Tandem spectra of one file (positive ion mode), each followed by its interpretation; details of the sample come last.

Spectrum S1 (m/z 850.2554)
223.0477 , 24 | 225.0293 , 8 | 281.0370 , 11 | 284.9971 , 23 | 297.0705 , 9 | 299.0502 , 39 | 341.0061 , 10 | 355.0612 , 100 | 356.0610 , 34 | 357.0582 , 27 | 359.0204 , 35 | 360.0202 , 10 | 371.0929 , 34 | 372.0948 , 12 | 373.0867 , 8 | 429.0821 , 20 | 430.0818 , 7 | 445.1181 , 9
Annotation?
Ion formula probably C42H44NO18+. Another ion of the same compound would help confirm this. Retention time: 7.6 min.
Peak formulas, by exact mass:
223.0477 C10H9NO5+•
281.0370 C8H11NO10+•
284.9971 C6H7NO12+•
356.0610 C14H14NO10+
360.0202 C12H10NO12+
429.0821 C21H17O10+
430.0818 C13H20NO15+
445.1181 C15H25O15+

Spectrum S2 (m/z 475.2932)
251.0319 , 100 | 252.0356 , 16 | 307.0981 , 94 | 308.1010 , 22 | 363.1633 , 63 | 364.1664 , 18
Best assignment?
Ion formula probably C26H35N8O+. Another ion of the same compound would help confirm this. Much of the strong signal is not assigned to this ion. Retention time: 5.7 min.

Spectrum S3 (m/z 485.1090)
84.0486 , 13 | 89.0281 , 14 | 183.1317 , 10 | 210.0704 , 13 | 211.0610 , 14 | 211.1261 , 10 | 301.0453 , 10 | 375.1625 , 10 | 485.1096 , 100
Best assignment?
Reads as siloxane background ion. This scan alone may not settle the call. Retention time: 5.8 min.

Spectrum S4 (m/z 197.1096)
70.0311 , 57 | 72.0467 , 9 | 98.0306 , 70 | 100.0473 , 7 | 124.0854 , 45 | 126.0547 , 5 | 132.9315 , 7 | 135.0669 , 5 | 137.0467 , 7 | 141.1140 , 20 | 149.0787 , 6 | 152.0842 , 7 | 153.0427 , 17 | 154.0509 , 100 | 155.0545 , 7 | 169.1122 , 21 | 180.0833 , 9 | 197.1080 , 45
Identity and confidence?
Unknown. Retention time: 4.7 min.

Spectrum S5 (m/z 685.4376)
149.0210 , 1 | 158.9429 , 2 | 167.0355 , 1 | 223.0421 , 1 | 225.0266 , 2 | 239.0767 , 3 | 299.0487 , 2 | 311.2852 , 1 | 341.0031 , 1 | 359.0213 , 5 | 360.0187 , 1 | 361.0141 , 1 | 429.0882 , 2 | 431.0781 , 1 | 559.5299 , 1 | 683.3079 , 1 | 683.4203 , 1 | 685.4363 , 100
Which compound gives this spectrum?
Ion formula probably C42H63NaO4P+. Another ion of the same compound would help confirm this. Retention time: 8.9 min.

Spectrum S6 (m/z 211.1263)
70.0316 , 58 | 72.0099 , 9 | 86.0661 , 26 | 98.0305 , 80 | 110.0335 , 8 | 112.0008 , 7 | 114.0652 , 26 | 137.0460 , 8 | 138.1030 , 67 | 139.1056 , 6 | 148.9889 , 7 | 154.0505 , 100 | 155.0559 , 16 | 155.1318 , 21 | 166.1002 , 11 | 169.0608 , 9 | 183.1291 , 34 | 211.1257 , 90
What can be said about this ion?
No confident match or formula. Retention time: 4.5 min.

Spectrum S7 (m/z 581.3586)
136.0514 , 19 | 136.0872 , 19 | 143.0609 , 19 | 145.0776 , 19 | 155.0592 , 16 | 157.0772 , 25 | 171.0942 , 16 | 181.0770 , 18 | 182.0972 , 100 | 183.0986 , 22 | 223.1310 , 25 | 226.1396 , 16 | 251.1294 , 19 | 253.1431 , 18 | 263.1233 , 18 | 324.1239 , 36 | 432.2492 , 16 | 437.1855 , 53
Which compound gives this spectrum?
Small ions: 143.0609 C9H7N2+, 136.0872 C7H10N3+. Retention time: 4.5 min.

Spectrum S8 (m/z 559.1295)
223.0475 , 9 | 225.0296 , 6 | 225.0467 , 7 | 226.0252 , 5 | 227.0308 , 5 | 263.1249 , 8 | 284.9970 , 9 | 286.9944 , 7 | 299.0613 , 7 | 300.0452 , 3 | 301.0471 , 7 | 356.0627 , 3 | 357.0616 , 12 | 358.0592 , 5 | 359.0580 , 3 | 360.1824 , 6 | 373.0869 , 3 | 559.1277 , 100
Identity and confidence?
Ion formula probably C26H25ClN6NaO3S+. This scan alone may not settle the call. Retention time: 6.2 min.
Peak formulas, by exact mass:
286.9944 C10H5ClN4NaO3+
357.0616 C17H11ClN6Na+
360.1824 C21H22N5O+
559.1277 C26H25ClN6NaO3S+ (precursor)
Chance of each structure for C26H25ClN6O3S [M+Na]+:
N#CCCN(C1CCCC1)S(=O)(=O)c1ccc(Nc2ncc3c(n2)-c2ccc(Cl)cc2NC(=O)C3)cc1 0.08
[C-]#[N+]CCN(C1CCCC1)S(=O)(=O)c1ccc(Nc2ncc3c(n2)-c2ccc(Cl)cc2NC(=O)C3)cc1 0.03
not listed 0.89

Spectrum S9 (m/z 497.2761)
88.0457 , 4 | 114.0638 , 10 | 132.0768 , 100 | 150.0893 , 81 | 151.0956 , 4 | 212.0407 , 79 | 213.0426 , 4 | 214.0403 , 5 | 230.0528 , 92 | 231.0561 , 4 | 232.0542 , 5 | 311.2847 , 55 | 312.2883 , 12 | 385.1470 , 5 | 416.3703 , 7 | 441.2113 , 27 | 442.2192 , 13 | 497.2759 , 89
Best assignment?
Ion formula probably C26H34N8NaO+. This scan alone may not settle the call. Retention time: 5.7 min.

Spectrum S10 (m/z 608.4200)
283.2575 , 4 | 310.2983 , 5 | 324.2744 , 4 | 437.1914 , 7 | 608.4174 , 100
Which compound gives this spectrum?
Ion formula probably C31H64NO6P2+. This scan alone may not settle the call. Retention time: 8.0 min.

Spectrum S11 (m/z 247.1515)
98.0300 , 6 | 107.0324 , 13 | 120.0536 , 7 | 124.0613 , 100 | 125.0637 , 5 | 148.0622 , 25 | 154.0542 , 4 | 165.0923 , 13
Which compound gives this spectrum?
Unassigned. Retention time: 7.9 min.

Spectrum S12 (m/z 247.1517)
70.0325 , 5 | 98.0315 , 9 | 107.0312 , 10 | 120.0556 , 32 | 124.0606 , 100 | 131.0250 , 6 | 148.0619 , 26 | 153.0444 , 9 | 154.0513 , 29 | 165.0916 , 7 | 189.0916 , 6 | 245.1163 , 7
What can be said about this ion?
Unassigned. Retention time: 6.1 min.

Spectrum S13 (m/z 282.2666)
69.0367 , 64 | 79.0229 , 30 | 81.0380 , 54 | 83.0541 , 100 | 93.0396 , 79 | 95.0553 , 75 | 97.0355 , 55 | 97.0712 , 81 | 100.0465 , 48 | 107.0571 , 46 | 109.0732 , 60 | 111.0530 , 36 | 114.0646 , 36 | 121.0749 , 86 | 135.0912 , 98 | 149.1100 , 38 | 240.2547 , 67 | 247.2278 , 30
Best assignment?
Losses from the precursor: H2O + NH3 to 247.2278, C2H2O to 240.2547. Retention time: 6.0 min.

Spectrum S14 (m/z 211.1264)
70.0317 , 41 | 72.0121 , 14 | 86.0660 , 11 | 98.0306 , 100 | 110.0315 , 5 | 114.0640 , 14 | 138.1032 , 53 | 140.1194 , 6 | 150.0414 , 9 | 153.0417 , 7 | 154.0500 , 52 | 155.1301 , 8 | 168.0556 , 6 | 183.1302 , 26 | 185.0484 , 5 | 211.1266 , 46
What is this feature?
Losses from the precursor: CO to 183.1302. Retention time: 7.0 min.

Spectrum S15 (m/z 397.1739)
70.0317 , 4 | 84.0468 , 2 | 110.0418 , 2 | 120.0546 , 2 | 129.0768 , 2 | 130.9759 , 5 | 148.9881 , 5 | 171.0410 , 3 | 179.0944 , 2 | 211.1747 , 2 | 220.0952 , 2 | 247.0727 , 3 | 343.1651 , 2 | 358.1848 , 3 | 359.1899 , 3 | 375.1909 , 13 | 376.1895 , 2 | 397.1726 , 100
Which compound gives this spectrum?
Ion formula probably C20H26N2NaO5+. This scan alone may not settle the call. Retention time: 4.6 min.

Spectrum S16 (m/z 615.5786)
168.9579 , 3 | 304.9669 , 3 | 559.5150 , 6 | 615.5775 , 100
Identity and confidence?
Reads as inorganic or metal-containing ion. This scan alone may not settle the call. Retention time: 8.8 min.

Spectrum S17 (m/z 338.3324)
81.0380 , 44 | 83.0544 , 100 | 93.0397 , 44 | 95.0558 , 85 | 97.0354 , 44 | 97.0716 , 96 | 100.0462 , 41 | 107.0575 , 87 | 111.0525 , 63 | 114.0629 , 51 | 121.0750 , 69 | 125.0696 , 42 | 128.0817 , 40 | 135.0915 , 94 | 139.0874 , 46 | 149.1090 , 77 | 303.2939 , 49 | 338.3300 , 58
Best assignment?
Losses from the precursor: H2O + NH3 to 303.2939. Small ions: 135.0915 C8H11N2+, 128.0817 C5H10N3O+. Retention time: 6.8 min.

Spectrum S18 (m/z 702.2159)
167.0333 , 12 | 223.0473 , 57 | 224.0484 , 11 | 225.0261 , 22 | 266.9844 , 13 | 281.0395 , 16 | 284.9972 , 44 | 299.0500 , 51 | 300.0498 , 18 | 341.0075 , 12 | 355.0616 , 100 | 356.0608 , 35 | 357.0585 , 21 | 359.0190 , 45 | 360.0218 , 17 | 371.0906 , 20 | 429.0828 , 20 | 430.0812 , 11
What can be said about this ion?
Tentative formulas, best first: C33H40N3O10S2+ (100% of fragment height). Retention time: 6.9 min.

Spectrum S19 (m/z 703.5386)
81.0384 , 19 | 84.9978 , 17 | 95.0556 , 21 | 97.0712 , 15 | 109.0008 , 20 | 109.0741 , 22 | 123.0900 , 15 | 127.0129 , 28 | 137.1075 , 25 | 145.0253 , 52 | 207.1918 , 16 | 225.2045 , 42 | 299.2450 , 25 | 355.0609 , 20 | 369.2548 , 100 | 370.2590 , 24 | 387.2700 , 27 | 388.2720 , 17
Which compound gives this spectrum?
Small ions: 137.1075 C8H13N2+. Retention time: 7.2 min.

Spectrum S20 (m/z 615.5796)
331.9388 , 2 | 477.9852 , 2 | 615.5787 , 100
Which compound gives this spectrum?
Reads as inorganic or metal-containing ion. This scan alone may not settle the call. Retention time: 8.9 min.

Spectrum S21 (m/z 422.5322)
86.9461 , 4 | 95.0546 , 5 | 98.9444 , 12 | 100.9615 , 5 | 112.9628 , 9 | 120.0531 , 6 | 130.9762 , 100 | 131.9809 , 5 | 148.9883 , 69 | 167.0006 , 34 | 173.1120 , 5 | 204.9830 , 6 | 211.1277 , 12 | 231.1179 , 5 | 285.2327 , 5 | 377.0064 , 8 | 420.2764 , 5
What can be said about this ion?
Reads as inorganic or metal-containing ion. Retention time: 4.5 min.

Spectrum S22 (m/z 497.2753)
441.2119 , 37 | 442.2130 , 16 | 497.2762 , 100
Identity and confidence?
Ion formula probably C27H37N4O5+. This scan alone may not settle the call. Retention time: 5.9 min.
Peak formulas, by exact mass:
441.2119 C23H29N4O5+
497.2762 C27H37N4O5+ (precursor)

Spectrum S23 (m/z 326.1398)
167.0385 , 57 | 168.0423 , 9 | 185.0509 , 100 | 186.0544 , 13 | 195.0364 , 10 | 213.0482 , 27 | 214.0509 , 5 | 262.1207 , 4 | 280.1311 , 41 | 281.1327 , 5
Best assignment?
Ion formula probably C19H20NO4+. Much of the strong signal is not assigned to this ion. Retention time: 4.6 min.

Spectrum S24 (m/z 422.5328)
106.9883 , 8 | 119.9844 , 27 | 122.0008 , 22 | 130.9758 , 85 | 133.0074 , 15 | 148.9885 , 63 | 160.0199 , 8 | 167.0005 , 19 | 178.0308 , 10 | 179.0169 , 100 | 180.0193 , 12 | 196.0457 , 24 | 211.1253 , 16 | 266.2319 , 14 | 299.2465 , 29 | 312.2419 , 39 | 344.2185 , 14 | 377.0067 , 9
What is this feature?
Reads as inorganic or metal-containing ion. This scan alone may not settle the call. Retention time: 5.0 min.

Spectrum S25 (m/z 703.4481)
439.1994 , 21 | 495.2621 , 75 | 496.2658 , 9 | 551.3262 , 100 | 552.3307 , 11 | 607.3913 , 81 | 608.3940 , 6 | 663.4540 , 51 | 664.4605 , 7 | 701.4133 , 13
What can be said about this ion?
Ion formula probably C42H65NaO5P+. Retention time: 8.4 min.
Peak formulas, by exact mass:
439.1994 C24H33NaO4P+
495.2621 C28H41NaO4P+
551.3262 C32H49NaO4P+
607.3913 C38H56O4P+
663.4540 C42H64O4P+

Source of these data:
Species: Micrococcus sp.
Mass spectrometer: impact HD
Sample: material: culture extract of skin isolate; extract: SPE HLB, 100% MeOH elution; setting: human skin isolate; medium: TSB
Project: Human Skin Microbiome Isolates
Tags: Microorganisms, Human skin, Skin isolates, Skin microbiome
